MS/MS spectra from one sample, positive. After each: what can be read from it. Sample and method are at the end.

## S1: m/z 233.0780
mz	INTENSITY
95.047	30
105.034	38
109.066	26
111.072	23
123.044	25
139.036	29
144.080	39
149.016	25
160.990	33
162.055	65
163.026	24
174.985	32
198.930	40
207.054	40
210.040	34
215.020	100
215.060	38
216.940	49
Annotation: The ion is C11H14NaO4+. This ion alone may not settle the call. Much of the strong signal is not assigned to this ion. Retention 96 s.

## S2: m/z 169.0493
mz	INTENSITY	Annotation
68.997	15	C3HO2+
84.959	14
111.007	100	C5H3O3+
126.031	29
141.054	30	C7H9O3+
Annotation: [M+H]+ of C8H8O4; best candidate, uncertain: 2,6-Dimethoxyquinone, COC1=CC(=O)C=C(OC)C1=O. Class: Organooxygen compounds. Estimated probability 0.60. Retention 99 s.
Chance of each structure for C8H8O4 [M+H]+: 2,6-Dimethoxyquinone, COC1=CC(=O)C=C(OC)C1=O 0.60; 2,5-Dimethoxy-1,4-benzoquinone, COC1=CC(=O)C(OC)=CC1=O 0.14; 4,5-dimethoxycyclohexa-3,5-diene-1,2-dione, COC1=CC(=O)C(=O)C=C1OC 0.05; 3,5-dimethoxycyclohexa-3,5-diene-1,2-dione, COC1=CC(=O)C(=O)C(OC)=C1 0.04; not listed 0.17

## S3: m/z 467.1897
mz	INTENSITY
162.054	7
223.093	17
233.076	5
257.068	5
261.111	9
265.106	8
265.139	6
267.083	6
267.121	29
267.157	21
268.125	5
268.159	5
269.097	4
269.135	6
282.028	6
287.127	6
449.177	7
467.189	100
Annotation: Mass differences fit H2O to 449.177, C6H12O6 to 287.127. Formula candidates: C18H31N2O12+ 0.13. Retention 99 s.

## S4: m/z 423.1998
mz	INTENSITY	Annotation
223.094	100	C10H16NaO4+
224.098	10
225.075	4
225.109	14	C10H18NaO4+
Annotation: Ion formula probably C20H32NaO8+. Estimated probability 0.70. Retention 102 s.

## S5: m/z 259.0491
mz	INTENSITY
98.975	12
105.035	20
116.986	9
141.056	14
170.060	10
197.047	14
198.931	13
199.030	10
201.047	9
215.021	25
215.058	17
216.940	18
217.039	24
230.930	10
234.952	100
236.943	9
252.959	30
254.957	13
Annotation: Mass differences fit C2H2O to 217.039, CO2 to 215.058. Retention 105 s.

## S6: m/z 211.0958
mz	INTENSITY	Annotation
77.040	7	C6H5+
84.960	13
95.049	11	C6H7O+
105.033	100	C7H5O+
140.047	6
149.059	52	C9H9O2+
165.139	7
167.072	4	C9H11O3+
174.984	5
193.134	11
Annotation: [M+H]+ of C11H14O4; best candidate, uncertain: 2-(2-Hydroxyethoxy)ethyl benzoate, O=C(OCCOCCO)c1ccccc1. Class: Benzene and substituted derivatives. A better scan would help confirm this. Estimated probability 0.66. Retention 106 s.
Chance of each structure for C11H14O4 [M+H]+: 2-(2-Hydroxyethoxy)ethyl benzoate, O=C(OCCOCCO)c1ccccc1 0.66; not listed 0.34

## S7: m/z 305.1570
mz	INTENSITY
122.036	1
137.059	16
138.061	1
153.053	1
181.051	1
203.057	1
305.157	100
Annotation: [M+Na]+ of C12H26O7, probably Hexaethylene glycol, OCCOCCOCCOCCOCCOCCO. This ion alone may not settle the call. Estimated probability 0.79. Retention 124 s.

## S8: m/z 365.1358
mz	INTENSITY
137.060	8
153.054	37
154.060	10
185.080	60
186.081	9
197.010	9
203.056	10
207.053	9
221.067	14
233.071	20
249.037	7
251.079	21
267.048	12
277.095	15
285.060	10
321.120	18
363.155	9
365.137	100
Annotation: Ion formula probably C20H22NaO5+. This ion alone may not settle the call. Retention 124 s.

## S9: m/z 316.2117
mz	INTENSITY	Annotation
81.070	5	C6H9+
84.081	4	C5H10N+
102.091	58	C5H12NO+
105.033	43	C7H5O+
115.038	6	C5H7O3+
123.116	21	C9H15+
128.106	6	C7H14NO+
149.059	100	C9H9O2+
150.063	13
316.211	14	C16H30NO5+ precursor
Annotation: Likely formula C16H29NO5 ([M+H]+, ion C16H30NO5+). Estimated probability 0.87. Retention 129 s.
Chance of each structure for C16H29NO5 [M+H]+: COC(=O)CCC(=O)OCCN1C(C)(C)CC(O)CC1(C)C 0.21; COC(=O)CCC(=O)OC1CC(C)(C)N(CCO)C(C)(C)C1 (in silico) 0.06; not listed 0.73

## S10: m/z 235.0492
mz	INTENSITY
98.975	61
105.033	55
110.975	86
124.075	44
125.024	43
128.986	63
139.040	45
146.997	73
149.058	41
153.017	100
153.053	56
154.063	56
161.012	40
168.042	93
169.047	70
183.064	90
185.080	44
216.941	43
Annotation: Probably not a sample metabolite as such: calcium adduct ion, CaC7H15O6+. Estimated probability 0.59. Retention 131 s.

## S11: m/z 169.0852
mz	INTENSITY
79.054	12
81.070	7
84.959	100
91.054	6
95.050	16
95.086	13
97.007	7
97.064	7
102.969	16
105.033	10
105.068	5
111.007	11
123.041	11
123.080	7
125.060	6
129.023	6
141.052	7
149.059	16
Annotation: Ion formula probably C9H13O3+. Much of the strong signal is not assigned to this ion. Retention 134 s.

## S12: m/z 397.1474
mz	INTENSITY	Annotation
105.034	10	C7H5O+
149.060	13	C9H9O2+
167.071	56	C9H11O3+
181.052	12
185.044	11
197.014	8
209.079	45
215.020	10	C8H7O7+
217.078	9
219.058	12
234.086	38
235.094	16	C11H16NaO4+
239.087	8	C10H16NaO5+
243.054	10
261.065	13
264.088	8
395.171	8
397.147	100	C17H26NaO9+ precursor
Annotation: Likely formula C17H26O9 ([M+Na]+, ion C17H26NaO9+). A better scan would help confirm this. Estimated probability 0.92. Retention 142 s.
Chance of each structure for C17H26O9 [M+Na]+: Dihydrosyringin, COc1cc(CCCO)cc(OC)c1OC1OC(CO)C(O)C(O)C1O 0.17; not listed 0.83

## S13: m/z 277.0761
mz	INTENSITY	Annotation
98.976	41
110.976	22
116.986	17
124.991	17
125.059	27
128.986	26
146.998	25
153.054	56
154.062	33	C6H8N3O2+
158.996	18
167.069	18
169.049	35
170.056	36
184.071	17
185.081	50	C10H9N4+
197.080	16	C11H9N4+
234.952	100
252.964	34
Annotation: Likely formula C12H12N4O2S ([M+H]+, ion C12H13N4O2S+). A better scan would help confirm this. Estimated probability 0.74. Retention 144 s.

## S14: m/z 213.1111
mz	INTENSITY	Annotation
77.040	13	C6H5+
79.055	11	C6H7+
84.959	9
91.055	9	C7H7+
95.050	23	C6H7O+
99.044	8	C5H7O2+
102.971	8
105.034	100	C7H5O+
105.070	17	C8H9+
106.037	10
107.049	33	C7H7O+
123.045	21	C7H7O2+
124.050	9
135.081	23	C9H11O+
149.061	71	C9H9O2+
163.076	8	C10H11O2+
167.070	68	C9H11O3+
193.135	13
Annotation: Likely formula C11H16O4 ([M+H]+, ion C11H17O4+). Estimated probability 0.83. Retention 144 s.
Chance of each structure for C11H16O4 [M+H]+: 4-(3-hydroxypropyl)-2,6-dimethoxyphenol, COc1cc(CCCO)cc(OC)c1O 0.10; 2-[2-hydroxyethoxy(phenyl)methoxy]ethanol, OCCOC(OCCO)c1ccccc1 0.04; not listed 0.86

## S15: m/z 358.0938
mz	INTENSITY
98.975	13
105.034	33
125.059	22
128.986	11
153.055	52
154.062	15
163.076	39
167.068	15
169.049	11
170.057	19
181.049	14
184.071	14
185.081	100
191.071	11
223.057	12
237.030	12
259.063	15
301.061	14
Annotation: Formula candidates: C13H21NNaO7S+ 0.16. Retention 146 s.

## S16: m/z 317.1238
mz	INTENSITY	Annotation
105.033	36	C7H5O+
149.060	100	C9H9O2+
150.063	9
152.047	13
153.055	12	C8H9O3+
166.061	12
167.070	27	C9H11O3+
170.057	9
178.063	27
179.035	13
181.086	13	C10H13O3+
182.057	53
185.081	11	C9H13O4+
194.057	54
195.063	10
197.081	51	C10H13O4+
209.081	20	C11H13O4+
263.092	9	C14H15O5+
Annotation: Likely formula C14H20O8 ([M+H]+, ion C14H21O8+). A better scan would help confirm this. Estimated probability 0.87. Retention 146 s.

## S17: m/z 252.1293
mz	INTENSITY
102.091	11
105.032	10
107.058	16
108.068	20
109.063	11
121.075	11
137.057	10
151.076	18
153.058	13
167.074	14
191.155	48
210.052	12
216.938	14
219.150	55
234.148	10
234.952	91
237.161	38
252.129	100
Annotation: No confident match or formula. Retention 150 s.

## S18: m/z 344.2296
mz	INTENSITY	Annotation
87.046	5	C4H7O2+
89.060	100	C4H9O2+ (*CCOCCO)
105.033	39	C7H5O+
123.044	6	C7H7O2+
133.086	71	C6H13O3+ (*CCOCCOCCO)
134.088	4
153.055	6	C8H9O3+
163.076	31	C10H11O2+
177.113	16	C8H17O4+ (*CCOCCOCCOCCO)
201.045	8
217.072	5
225.042	5
229.072	4
243.053	9
261.067	8
266.034	5
283.179	4	C12H27O7+ (*OCCOCCOCCOCCOCCOCCO)
327.202	12	C14H31O8+
Annotation: [M+NH4]+ of C14H30O8, probably heptaethylene glycol, OCCOCCOCCOCCOCCOCCOCCO. Estimated probability 0.74. Retention 153 s.
Chance of each structure for C14H30O8 [M+NH4]+: heptaethylene glycol, OCCOCCOCCOCCOCCOCCOCCO 0.74; not listed 0.26

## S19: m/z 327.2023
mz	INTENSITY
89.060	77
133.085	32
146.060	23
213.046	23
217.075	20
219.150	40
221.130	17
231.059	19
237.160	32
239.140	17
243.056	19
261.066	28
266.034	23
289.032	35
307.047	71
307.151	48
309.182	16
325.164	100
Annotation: Ion formula probably C14H31O8+. Much of the strong signal is not assigned to this ion. Retention 153 s.

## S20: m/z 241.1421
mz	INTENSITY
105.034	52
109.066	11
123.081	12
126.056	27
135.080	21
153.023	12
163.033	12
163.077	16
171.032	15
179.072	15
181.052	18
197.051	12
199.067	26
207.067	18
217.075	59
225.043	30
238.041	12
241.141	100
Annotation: Unassigned. Retention 156 s.

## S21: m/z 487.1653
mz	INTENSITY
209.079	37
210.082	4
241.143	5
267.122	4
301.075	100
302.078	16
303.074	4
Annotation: Formula candidates: C22H33O8P2+ 0.18. Retention 158 s.

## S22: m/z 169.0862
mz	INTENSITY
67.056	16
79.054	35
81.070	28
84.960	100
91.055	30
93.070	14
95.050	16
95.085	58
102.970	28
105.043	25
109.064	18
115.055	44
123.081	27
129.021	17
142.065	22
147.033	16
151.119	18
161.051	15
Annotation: Mass differences fit CH2O2 to 123.081, 3 H2O to 115.055, C2H4O2 to 109.064, C2H2O3 to 95.085. Small ions: 67.056 C5H7+. Retention 158 s.

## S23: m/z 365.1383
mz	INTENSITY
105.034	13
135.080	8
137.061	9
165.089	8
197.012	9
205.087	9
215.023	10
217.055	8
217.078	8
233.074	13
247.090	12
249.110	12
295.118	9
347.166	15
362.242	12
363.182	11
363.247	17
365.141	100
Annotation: Ion formula probably C20H22NaO5+. This ion alone may not settle the call. Retention 161 s.

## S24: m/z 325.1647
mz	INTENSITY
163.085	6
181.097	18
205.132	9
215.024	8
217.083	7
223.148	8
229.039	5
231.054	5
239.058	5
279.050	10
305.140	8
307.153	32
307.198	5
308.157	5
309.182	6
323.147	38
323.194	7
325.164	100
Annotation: Ion formula probably C15H26NaO6+. This spectrum alone may not be enough to confirm it. Retention 162 s.

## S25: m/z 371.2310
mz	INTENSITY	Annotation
89.061	100	C4H9O2+
90.064	12
99.045	10	C5H7O2+
105.033	13	C7H5O+
123.045	11	C7H7O2+
133.086	68	C6H13O3+
134.090	9
139.042	12
149.061	13	C9H9O2+
161.061	9	C10H9O2+
177.114	22	C8H17O4+
179.068	9
181.053	13
231.054	10
233.070	11
283.085	9
351.185	12
369.192	57
Annotation: [M+H]+ of C16H34O9; best candidate, uncertain: Octaethylene glycol, OCCOCCOCCOCCOCCOCCOCCOCCO. A better scan would help confirm this. Estimated probability 0.64. Retention 168 s.
Chance of each structure for C16H34O9 [M+H]+: Octaethylene glycol, OCCOCCOCCOCCOCCOCCOCCOCCO 0.64; not listed 0.36

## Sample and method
Organism: Homo sapiens
Instrument: impact
Material: feces
Clinical group: healthy
Method: C18 reverse phase, positive ESI, Bruker Maxis Impact
Extract: methanol-water (1:1)
Data set: SEED Grants - - Fecal
